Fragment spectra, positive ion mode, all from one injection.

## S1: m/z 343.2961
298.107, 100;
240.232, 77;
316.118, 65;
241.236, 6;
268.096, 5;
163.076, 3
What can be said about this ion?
Best ion formula, uncertain: C19H39N2O3+. A better scan would help confirm this. Much of the strong signal is not assigned to this ion. Retention 297 s.

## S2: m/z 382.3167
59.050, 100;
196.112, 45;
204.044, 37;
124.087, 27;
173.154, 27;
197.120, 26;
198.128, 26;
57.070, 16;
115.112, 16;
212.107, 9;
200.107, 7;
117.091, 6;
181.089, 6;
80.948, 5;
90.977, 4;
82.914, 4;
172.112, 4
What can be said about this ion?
The ion is C19H44NO6+. A better scan would help confirm this. Retention 332 s.

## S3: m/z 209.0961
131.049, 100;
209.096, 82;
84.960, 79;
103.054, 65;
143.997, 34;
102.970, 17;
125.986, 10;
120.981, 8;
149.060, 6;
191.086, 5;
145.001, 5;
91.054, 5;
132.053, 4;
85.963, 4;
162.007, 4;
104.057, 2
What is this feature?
Tentatively Chalcone, O=C(C=Cc1ccccc1)c1ccccc1 (C15H12O, [M+H]+). Retention 347 s.
Peaks:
m/z 209.096 C15H13O+ precursor
m/z 191.086 C15H11+ (H2O lost)
m/z 131.049 C9H7O+ (C6H6 lost)
m/z 103.054 C8H7+
m/z 91.054 C7H7+
Chance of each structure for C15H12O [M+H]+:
Chalcone, O=C(C=Cc1ccccc1)c1ccccc1 (0.59)
3,3-diphenylprop-1-en-1-one, O=C=CC(c1ccccc1)c1ccccc1 (0.05)
none of these (0.36)

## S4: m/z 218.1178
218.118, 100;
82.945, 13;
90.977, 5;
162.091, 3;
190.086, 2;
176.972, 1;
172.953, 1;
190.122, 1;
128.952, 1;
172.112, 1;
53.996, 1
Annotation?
Best ion formula, uncertain: C13H16NO2+. This spectrum alone may not be enough to confirm it. Retention 316 s.

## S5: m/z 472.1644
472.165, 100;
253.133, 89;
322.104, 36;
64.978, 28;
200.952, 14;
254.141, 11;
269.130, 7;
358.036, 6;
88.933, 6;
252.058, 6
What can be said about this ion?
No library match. Tentative formulas, best first: C22H31KN3O4S+ (94% of fragment height). If right, neutral C22H31N3O4S, [M+K]+. If C22H31KN3O4S+: fragment formulas: 322.104 C18H21KNS+, 254.141 C10H24NO4S+, 253.133 C16H17N2O+, 64.978 C2H2K+. Retention 295 s.

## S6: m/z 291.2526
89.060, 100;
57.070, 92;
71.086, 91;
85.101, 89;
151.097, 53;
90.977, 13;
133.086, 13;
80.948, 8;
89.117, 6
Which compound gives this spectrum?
Likely 2-[2-(2-decoxyethoxy)ethoxy]ethanol, CCCCCCCCCCOCCOCCOCCO or a close isomer (C16H34O4, [M+H]+). Class: Organooxygen compounds. Retention 354 s.
Peaks:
m/z 151.097 C6H15O4+
m/z 85.101 C6H13+
m/z 71.086 C5H11+
m/z 57.070 C4H9+
Chance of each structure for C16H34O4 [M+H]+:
2-[2-(2-decoxyethoxy)ethoxy]ethanol, CCCCCCCCCCOCCOCCOCCO (0.74)
none of these (0.26)

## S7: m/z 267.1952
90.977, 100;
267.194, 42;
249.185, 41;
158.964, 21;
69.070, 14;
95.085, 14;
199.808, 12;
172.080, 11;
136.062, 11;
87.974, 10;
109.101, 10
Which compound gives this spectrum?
Best ion formula, uncertain: C16H27O3+. This spectrum alone may not be enough to confirm it. Retention 309 s.

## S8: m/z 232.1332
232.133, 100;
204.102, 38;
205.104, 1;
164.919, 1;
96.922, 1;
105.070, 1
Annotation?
C14H18NO2+; most likely C14H17NO2 as [M+H]+. No structure assigned. Retention 345 s.
Peaks:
m/z 232.133 C14H18NO2+ precursor
m/z 204.102 C12H14NO2+ (C2H4 lost)

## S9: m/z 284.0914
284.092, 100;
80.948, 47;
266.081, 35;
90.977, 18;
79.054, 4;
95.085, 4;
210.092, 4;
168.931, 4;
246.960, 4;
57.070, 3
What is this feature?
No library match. No confident formula. Losses from the precursor: H2O to 266.081. Fragments with one fitting formula: 79.054 C6H7+, 57.070 C4H9+. Retention 328 s.

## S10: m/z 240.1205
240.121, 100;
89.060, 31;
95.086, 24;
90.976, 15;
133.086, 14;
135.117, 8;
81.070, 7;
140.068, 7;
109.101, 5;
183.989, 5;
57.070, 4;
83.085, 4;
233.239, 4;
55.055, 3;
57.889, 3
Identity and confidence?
C10H19NNaO4+; most likely C10H19NO4 as [M+Na]+. No structure assigned. Retention 293 s.
Peaks:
m/z 240.121 C10H19NNaO4+ precursor
m/z 140.068 C5H11NNaO2+
m/z 133.086 C6H13O3+
m/z 109.101 C8H13+
m/z 95.086 C7H11+
m/z 89.060 C4H9O2+
m/z 83.085 C6H11+
m/z 81.070 C6H9+
m/z 57.070 C4H9+
m/z 55.055 C4H7+

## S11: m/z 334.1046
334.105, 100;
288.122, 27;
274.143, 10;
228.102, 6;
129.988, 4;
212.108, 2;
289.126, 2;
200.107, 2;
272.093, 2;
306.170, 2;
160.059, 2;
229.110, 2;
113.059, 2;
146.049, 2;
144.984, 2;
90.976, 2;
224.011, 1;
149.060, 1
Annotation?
Likely metal adduct ion. Retention 289 s.

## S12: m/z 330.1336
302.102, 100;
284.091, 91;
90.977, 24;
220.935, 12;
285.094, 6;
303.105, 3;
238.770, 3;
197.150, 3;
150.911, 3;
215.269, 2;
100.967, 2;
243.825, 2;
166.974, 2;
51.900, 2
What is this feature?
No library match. Tentative formulas, best first: C18H20NO5+ (44% of fragment height). If right, neutral C18H19NO5, [M+H]+. If C18H20NO5+: fragment formulas: 302.102 C16H16NO5+, 284.091 C16H14NO4+. Losses from the precursor: C2H4 to 302.102, C2H6O to 284.091. Retention 299 s.

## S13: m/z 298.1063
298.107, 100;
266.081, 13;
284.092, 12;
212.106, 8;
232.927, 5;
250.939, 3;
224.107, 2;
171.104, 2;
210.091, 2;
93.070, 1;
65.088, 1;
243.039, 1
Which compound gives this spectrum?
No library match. Tentative formulas, best first: C17H16NO4+ (71% of fragment height). If right, neutral C17H15NO4, [M+H]+. If C17H16NO4+: assigned ions: 284.092 C16H14NO4+, 266.081 C16H12NO3+, 224.107 C15H14NO+, 212.106 C14H14NO+, 210.091 C14H12NO+, 93.070 C7H9+. Losses from the precursor: CH4O to 266.081, C2H2O3 to 224.107, C3H2O3 to 212.106. Retention 293 s.

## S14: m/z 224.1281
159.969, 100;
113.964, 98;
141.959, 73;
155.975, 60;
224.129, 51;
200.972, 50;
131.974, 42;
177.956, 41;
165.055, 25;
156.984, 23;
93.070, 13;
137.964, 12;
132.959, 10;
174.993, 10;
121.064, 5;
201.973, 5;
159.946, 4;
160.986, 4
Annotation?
Best ion formula, uncertain: C12H18NO3+. This spectrum alone may not be enough to confirm it. Much of the strong signal is not assigned to this ion. Retention 356 s.

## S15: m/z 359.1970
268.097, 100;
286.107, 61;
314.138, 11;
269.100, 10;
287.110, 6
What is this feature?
Best ion formula, uncertain: C20H27N2O4+. Much of the strong signal is not assigned to this ion. Retention 320 s.

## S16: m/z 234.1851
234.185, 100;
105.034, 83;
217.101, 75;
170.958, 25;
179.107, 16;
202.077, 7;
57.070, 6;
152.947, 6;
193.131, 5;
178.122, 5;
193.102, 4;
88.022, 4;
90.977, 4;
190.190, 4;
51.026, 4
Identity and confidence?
Best ion formula, uncertain: C15H24NO+. Retention 355 s.

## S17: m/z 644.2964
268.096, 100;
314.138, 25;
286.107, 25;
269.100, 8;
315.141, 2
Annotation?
Best ion formula, uncertain: C36H42N3O8+. Another ion of the same compound would help confirm this. Retention 321 s.
Peaks:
m/z 314.138 C18H20NO4+
m/z 286.107 C16H16NO4+
m/z 268.096 C16H14NO3+

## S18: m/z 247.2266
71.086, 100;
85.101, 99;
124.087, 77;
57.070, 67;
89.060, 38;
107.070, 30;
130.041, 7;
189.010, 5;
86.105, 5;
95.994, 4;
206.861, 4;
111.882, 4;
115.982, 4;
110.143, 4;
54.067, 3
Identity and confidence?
[M+H]+ of C14H30O3; a weak lead is 2-(2-decoxyethoxy)ethanol, CCCCCCCCCCOCCOCCO or something close to it. Class: Organooxygen compounds. Retention 357 s.
Peaks:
m/z 107.070 C4H11O3+
m/z 85.101 C6H13+
m/z 71.086 C5H11+
m/z 57.070 C4H9+
Chance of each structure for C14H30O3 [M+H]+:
2-(2-decoxyethoxy)ethanol, CCCCCCCCCCOCCOCCO (0.56)
2-[2-(8-methylnonoxy)ethoxy]ethanol, CC(C)CCCCCCCOCCOCCO (0.07)
2-[2-(7-methylnonoxy)ethoxy]ethanol, CCC(C)CCCCCCOCCOCCO (0.06)
none of these (0.31)

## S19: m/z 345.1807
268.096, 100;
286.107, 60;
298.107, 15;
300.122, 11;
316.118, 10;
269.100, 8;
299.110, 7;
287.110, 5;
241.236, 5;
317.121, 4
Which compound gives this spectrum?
Best ion formula, uncertain: C19H25N2O4+. Retention 296 s.
Peaks:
m/z 300.122 C17H18NO4+ (C2H7N lost)
m/z 286.107 C16H16NO4+ (C3H9N lost)
m/z 268.096 C16H14NO3+ (C3H11NO lost)
Chance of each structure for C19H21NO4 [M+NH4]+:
CCCOC(=O)c1cccc(N2C(=O)C3C4CCC(C4)C3C2=O)c1 (0.12)
CC(C)OC(=O)c1cccc(N2C(=O)C3C4CCC(C4)C3C2=O)c1 (0.08)
CC(C)OC(=O)c1cc2cc3c4c(c2oc1=O)CCCN4CCC3 (0.04)
none of these (0.76)

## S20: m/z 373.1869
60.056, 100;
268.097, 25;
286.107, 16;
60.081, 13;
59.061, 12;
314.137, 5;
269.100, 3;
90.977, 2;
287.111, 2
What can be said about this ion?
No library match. Tentative formulas, best first: C19H25N4O4+ (85% of fragment height). Fragments with one fitting formula: 60.081 C3H10N+, 59.061 C2H7N2+. Retention 322 s.

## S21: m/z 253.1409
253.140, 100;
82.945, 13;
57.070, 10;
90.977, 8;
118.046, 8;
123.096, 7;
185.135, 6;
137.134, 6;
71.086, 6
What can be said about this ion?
The ion is C12H22NaO4+. A better scan would help confirm this. Retention 334 s.

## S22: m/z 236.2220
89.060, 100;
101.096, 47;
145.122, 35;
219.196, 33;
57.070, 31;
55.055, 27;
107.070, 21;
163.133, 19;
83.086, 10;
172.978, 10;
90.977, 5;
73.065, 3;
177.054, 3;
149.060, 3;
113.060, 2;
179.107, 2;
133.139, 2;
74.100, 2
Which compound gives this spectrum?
Likely 1-[2-(2-butoxyethoxy)ethoxy]butane, CCCCOCCOCCOCCCC (C12H26O3, [M+NH4]+). Class: Organooxygen compounds. Retention 339 s.
Peaks:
m/z 219.196 C12H27O3+ (NH3 lost)
m/z 163.133 C8H19O3+ (piece *OCCOCCOCCCC)
m/z 107.070 C4H11O3+
m/z 101.096 C6H13O+ (piece *CCOCCCC)
m/z 83.086 C6H11+
m/z 57.070 C4H9+ (piece *CCCC)
m/z 55.055 C4H7+
Chance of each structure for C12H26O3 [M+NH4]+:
1-[2-(2-butoxyethoxy)ethoxy]butane, CCCCOCCOCCOCCCC (0.79)
none of these (0.21)

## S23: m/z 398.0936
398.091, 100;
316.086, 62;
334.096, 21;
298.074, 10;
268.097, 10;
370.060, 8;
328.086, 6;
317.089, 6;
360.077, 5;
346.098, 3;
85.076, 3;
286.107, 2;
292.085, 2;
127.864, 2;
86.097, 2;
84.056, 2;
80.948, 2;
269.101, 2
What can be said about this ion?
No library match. Tentative formulas, best first: C17H21ClN3O4S+ (82% of fragment height). Retention 322 s.

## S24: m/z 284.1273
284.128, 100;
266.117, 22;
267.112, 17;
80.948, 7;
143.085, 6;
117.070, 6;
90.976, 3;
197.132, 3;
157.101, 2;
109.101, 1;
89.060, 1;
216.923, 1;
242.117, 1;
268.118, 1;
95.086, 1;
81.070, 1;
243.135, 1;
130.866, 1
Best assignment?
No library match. No confident formula. Losses from the precursor: H2O to 266.117. Fragments with one fitting formula: 157.101 C12H13+, 143.085 C11H11+, 117.070 C9H9+, 109.101 C8H13+. Retention 305 s.

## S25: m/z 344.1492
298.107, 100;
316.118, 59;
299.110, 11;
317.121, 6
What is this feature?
C19H22NO5+; most likely C19H21NO5 as [M+H]+. No structure assigned. Retention 293 s.
Peaks:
m/z 316.118 C17H18NO5+ (C2H4 lost)
m/z 298.107 C17H16NO4+ (C2H6O lost)

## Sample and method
MS platform: Q Exactive
Preparation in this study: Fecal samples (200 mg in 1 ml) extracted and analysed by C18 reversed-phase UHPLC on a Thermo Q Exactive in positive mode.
Run details: material: standard mix; method: C18 RP UHPLC positive, Q Exactive; run type: standard
Title: Neurogerm Core buffer-stored samples.
Keywords: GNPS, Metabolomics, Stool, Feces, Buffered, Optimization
